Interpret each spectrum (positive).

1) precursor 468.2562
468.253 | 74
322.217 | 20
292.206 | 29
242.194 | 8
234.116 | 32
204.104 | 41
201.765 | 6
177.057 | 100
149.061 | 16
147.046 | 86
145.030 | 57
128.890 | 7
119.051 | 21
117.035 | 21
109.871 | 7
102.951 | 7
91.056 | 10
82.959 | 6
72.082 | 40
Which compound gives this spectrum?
Fragments with one fitting formula: 72.082 C4H10N+. Tentative formulas, best first: C28H38NO3S+ 0.11. RT 250 s.

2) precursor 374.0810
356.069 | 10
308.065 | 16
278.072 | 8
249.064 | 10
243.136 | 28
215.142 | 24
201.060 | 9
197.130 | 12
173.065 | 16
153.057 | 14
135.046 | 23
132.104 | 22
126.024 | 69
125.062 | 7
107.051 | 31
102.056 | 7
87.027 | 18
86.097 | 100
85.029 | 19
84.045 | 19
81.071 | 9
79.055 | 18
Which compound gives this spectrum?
Losses from the precursor: H2O to 356.069. Fragments with one fitting formula: 86.097 C5H12N+, 85.029 C4H5O2+, 84.045 C4H6NO+, 81.071 C6H9+, 79.055 C6H7+. Often a marker: 86.097 (leucine or isoleucine immonium), 84.045 (glutamate or glutamine fragment); isomers are possible. RT 250 s.

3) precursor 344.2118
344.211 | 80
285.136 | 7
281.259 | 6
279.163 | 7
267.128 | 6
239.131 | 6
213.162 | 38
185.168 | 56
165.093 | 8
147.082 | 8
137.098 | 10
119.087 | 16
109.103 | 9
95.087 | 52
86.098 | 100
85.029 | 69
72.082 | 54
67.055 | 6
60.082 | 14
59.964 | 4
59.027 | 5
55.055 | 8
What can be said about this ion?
Fragments: 95.087 C7H11+, 86.098 C5H12N+, 85.029 C4H5O2+, 72.082 C4H10N+. Tentatively the lipid CAR 10:2;O2 (C17H29NO6, [M+H]+). RT 254 s.

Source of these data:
Source: Mus musculus
MS platform: Q Exactive
Title: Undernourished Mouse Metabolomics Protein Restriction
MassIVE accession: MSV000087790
